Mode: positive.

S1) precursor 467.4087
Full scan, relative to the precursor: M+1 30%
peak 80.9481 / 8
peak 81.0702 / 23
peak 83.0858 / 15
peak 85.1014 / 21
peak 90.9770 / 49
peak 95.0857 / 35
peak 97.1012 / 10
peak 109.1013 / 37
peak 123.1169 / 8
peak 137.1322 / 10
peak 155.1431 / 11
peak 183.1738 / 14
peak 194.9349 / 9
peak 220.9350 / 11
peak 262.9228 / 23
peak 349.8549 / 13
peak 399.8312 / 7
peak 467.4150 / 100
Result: Small ions: 155.1431 C10H19O+, 137.1322 C10H17+, 123.1169 C9H15+, 109.1013 C8H13+, 97.1012 C7H13+, 95.0857 C7H11+, 85.1014 C6H13+, 83.0858 C6H11+, 81.0702 C6H9+. Eluted at 43 s. CE 25.

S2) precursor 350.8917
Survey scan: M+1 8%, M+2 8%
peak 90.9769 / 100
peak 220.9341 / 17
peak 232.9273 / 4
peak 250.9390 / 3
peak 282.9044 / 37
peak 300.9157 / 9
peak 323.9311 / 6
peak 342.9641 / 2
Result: Likely inorganic or metal-containing ion. (p = 0.80). Eluted at 43 s. CE 25.

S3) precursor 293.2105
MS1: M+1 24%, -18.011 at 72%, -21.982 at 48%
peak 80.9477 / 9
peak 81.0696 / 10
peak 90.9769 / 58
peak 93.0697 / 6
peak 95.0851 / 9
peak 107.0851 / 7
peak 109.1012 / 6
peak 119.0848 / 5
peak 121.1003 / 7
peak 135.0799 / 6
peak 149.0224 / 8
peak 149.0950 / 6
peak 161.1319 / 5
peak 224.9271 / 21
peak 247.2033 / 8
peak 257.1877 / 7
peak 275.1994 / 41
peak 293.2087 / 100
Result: Small ions: 109.1012 C8H13+, 107.0851 C8H11+, 95.0851 C7H11+, 93.0697 C7H9+, 81.0696 C6H9+. Eluted at 44 s. CE 25.

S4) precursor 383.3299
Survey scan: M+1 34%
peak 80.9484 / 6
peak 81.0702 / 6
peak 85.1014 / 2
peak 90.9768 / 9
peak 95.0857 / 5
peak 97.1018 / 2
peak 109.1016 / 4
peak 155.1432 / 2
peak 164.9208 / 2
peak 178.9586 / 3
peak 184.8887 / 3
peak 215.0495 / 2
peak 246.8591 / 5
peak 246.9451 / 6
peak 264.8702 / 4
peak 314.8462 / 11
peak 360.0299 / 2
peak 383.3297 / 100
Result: Best ion formula, uncertain: C27H43O+. The call may need more than this one scan. Eluted at 44 s. CE 25.

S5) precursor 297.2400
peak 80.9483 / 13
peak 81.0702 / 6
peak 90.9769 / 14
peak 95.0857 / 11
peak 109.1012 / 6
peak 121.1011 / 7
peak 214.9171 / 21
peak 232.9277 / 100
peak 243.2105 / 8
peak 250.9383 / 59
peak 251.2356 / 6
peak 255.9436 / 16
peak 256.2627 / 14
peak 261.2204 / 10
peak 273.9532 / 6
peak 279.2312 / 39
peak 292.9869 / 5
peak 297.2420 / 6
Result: Losses from the precursor: H2O to 279.2312. Small ions: 95.0857 C7H11+, 81.0702 C6H9+. The spectrum may be mixed. Eluted at 45 s. CE 25.

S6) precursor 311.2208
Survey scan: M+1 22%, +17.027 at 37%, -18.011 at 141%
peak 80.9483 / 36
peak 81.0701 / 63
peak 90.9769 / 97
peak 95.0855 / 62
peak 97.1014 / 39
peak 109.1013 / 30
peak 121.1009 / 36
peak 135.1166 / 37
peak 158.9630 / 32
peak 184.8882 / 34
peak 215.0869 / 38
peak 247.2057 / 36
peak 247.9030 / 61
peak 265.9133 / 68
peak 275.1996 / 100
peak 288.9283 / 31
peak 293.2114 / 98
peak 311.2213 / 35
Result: Composition C18H31O4+; not identified further. Eluted at 45 s. CE 25.

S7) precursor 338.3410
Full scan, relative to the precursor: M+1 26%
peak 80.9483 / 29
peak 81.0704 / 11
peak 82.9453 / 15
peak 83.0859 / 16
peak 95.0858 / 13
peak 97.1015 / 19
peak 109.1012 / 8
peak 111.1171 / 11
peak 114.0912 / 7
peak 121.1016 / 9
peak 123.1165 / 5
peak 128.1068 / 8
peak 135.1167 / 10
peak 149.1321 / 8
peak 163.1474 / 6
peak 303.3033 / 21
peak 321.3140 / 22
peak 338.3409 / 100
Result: Tentatively the lipid FA 22:1 amide (C22H43NO, [M+H]+). (p = 0.67). Eluted at 45 s. CE 25.
Peaks:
81.0704 = C6H9+
83.0859 = C6H11+
95.0858 = C7H11+
97.1015 = C7H13+
109.1012 = C8H13+
111.1171 = C8H15+
114.0912 = C6H12NO+
121.1016 = C9H13+
123.1165 = C9H15+
128.1068 = C7H14NO+
135.1167 = C10H15+
149.1321 = C11H17+
163.1474 = C12H19+
338.3409 = C22H44NO+ (precursor)

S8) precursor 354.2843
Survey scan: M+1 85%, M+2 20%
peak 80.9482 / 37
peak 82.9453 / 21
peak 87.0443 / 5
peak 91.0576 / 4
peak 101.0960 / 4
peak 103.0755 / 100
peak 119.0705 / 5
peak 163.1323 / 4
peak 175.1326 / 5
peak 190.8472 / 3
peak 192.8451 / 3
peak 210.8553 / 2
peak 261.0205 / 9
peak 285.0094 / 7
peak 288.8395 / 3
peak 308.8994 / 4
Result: Small ions: 119.0705 C5H11O3+, 103.0755 C5H11O2+. Eluted at 46 s. CE 25.

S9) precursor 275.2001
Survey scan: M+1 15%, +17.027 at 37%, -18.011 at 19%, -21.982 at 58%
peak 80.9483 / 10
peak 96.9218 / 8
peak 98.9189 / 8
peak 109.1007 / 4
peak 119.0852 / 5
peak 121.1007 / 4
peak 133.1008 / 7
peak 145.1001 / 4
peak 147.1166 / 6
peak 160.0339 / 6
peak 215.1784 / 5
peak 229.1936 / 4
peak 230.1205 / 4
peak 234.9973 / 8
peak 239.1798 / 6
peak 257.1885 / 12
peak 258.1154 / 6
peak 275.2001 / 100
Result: Best ion formula, uncertain: C18H27O2+. Eluted at 47 s. CE 25.

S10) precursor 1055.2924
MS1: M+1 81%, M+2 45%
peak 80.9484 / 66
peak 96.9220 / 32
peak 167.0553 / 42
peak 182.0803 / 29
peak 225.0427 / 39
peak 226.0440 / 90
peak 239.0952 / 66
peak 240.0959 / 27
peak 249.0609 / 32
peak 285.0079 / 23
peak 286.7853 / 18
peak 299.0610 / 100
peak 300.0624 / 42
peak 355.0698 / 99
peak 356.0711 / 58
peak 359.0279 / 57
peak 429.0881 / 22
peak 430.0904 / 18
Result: Likely siloxane background ion. (p = 0.95). Eluted at 47 s. CE 25.

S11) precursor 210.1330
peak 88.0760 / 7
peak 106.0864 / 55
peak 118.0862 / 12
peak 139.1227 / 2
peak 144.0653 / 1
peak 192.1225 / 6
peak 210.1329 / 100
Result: [M+H]+ of C8H19NO5; best candidate, uncertain: bis-tris, OCCN(CCO)C(CO)(CO)CO. Likely class: Organonitrogen compounds. (p = 0.66) The spectrum may be mixed. Eluted at 48 s. CE 25.
Chance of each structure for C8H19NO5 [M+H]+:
bis-tris, OCCN(CCO)C(CO)(CO)CO 66%
not listed 34%
Peaks:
88.0760 = C4H10NO+
106.0864 = C4H12NO2+
118.0862 = C5H12NO2+
192.1225 = C8H18NO4+
210.1329 = C8H20NO5+ (precursor)

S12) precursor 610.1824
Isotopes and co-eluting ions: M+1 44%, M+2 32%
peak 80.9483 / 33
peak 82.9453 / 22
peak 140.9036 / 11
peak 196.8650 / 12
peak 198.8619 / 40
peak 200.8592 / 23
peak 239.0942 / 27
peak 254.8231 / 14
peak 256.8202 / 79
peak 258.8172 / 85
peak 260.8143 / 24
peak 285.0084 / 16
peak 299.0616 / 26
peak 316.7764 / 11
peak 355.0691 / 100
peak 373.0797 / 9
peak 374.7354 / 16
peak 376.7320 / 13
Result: Likely siloxane background ion. A better scan would help confirm this. (p = 0.93). Eluted at 48 s. CE 25.

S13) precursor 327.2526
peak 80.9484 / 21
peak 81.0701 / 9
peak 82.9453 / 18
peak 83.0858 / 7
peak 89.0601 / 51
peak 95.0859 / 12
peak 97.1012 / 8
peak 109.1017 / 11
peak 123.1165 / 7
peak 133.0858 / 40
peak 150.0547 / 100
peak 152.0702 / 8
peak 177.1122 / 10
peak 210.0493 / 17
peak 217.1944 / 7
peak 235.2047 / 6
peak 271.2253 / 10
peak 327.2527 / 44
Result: Composition C19H35O4+; not identified further. A better scan would help confirm this. Eluted at 49 s. CE 25.

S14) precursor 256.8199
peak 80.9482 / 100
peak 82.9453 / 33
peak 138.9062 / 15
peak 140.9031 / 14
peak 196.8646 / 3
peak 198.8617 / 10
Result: Likely inorganic or metal-containing ion. (p = 0.80). Eluted at 49 s. CE 25.

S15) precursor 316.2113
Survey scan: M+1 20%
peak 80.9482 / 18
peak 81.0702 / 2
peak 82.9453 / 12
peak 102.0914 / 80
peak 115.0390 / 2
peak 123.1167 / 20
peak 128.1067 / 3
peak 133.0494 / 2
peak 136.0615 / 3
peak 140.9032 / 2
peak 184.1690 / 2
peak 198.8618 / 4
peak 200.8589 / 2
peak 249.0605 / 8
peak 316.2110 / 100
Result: Likely formula C16H29NO5 ([M+H]+, ion C16H30NO5+). (p = 0.87). Eluted at 50 s. CE 25.
Chance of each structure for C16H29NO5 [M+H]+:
COC(=O)CCC(=O)OCCN1C(C)(C)CC(O)CC1(C)C 11%
CC1(C)CC(OC(=O)CCCC(=O)O)CC(C)(C)N1CCO (in silico) 3%
COC(=O)CCC(=O)OC1CC(C)(C)N(CCO)C(C)(C)C1 (in silico) 3%
not listed 83%
Peaks:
102.0914 = C5H12NO+
123.1167 = C9H15+
316.2110 = C16H30NO5+ (precursor)

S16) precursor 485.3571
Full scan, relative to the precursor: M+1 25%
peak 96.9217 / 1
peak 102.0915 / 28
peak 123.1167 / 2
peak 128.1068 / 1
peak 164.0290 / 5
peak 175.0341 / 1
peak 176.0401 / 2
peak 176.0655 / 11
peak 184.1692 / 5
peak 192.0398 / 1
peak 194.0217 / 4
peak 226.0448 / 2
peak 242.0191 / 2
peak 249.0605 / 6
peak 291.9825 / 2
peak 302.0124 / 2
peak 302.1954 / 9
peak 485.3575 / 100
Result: [M+H]+ of C26H48N2O6; a weak lead is CC1(C)CC(OC(=O)CCC(=O)OC2CC(C)(C)N(CCO)C(C)(C)C2)CC(C)(C)N1CCO or something close to it. (p = 0.51). Eluted at 50 s. CE 25.
Chance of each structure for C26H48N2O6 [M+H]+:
CC1(C)CC(OC(=O)CCC(=O)OC2CC(C)(C)N(CCO)C(C)(C)C2)CC(C)(C)N1CCO 36%
CCON1C(C)(C)CC(OC(=O)CCC(=O)OC2CC(C)(C)N(OCC)C(C)(C)C2)CC1(C)C 7%
CC1(C)CC(C(CC(=O)O)(C(=O)O)C2CC(C)(C)N(CCO)C(C)(C)C2)CC(C)(C)N1CCO 4%
CC(O)N1C(C)(C)CC(OC(=O)CCC(=O)OC2CC(C)(C)N(C(C)O)C(C)(C)C2)CC1(C)C 3%
not listed 50%
Peaks:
102.0915 = C5H12NO+
123.1167 = C9H15+
184.1692 = C11H22NO+
194.0217 = C9H6O5+•
302.1954 = C15H28NO5+
485.3575 = C26H49N2O6+ (precursor)

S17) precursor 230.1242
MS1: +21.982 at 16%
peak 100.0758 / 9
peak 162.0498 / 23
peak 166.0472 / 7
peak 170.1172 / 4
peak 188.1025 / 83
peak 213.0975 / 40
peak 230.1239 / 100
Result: Composition C8H16N5O3+; not identified further. A better scan would help confirm this. (p = 0.93). Eluted at 51 s. CE 25.
Peaks:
100.0758 = C5H10NO+
188.1025 = C7H14N3O3+
213.0975 = C8H13N4O3+
230.1239 = C8H16N5O3+ (precursor)

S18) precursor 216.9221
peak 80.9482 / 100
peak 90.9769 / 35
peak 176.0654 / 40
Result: Likely salt cluster ion: C2H2O4ClNa4+. (p = 0.97). Eluted at 51 s. CE 25.

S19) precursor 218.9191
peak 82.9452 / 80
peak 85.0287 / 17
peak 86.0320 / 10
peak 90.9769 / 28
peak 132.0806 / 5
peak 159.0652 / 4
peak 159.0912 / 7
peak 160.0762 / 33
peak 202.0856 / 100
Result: No annotation. The spectrum may be mixed. Eluted at 51 s. CE 25.

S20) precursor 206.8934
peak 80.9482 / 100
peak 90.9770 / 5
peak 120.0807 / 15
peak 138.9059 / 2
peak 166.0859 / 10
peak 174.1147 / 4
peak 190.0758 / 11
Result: Likely salt cluster ion: CHO2Cl2Na4+. (p = 0.95). Eluted at 51 s. CE 25.

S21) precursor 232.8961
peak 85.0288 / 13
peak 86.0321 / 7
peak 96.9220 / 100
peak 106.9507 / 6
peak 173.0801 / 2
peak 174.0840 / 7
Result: Likely salt cluster ion: C2O2ClF3Na2K+. (p = 0.95). Eluted at 51 s. CE 25.

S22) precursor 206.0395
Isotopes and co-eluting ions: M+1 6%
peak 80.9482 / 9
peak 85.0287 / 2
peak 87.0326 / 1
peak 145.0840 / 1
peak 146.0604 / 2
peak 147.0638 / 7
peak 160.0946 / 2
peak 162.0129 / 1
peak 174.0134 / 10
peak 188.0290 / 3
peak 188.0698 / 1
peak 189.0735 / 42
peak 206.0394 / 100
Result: Losses from the precursor: CH4O to 174.0134. Eluted at 51 s. CE 25.

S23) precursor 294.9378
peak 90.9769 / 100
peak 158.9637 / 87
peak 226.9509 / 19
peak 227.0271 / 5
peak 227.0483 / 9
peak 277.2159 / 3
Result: Likely inorganic or metal-containing ion. (p = 0.80). Eluted at 52 s. CE 25.

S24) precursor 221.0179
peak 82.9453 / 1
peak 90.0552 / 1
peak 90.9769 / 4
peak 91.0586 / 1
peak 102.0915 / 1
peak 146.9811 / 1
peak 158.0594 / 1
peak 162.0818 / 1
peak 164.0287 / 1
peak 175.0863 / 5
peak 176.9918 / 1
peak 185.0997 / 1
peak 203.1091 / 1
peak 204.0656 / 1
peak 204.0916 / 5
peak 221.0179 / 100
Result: Composition C5H11NaO6P+; not identified further. Possibly formed in the source. Eluted at 52 s. CE 25.

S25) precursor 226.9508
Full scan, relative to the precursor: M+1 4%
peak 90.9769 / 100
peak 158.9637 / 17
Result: Likely salt cluster ion: C3HO4F3Na3+. (p = 0.97). Eluted at 52 s. CE 25.

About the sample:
Organism: Homo sapiens
MS platform: ABI Sciex 6600 TripleTOF
Study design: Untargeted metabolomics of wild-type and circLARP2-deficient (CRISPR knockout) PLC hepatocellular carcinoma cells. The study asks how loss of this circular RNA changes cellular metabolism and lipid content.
Material: Cultured cells
Strain: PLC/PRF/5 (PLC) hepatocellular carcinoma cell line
Genotype: circLARP2 knockout
This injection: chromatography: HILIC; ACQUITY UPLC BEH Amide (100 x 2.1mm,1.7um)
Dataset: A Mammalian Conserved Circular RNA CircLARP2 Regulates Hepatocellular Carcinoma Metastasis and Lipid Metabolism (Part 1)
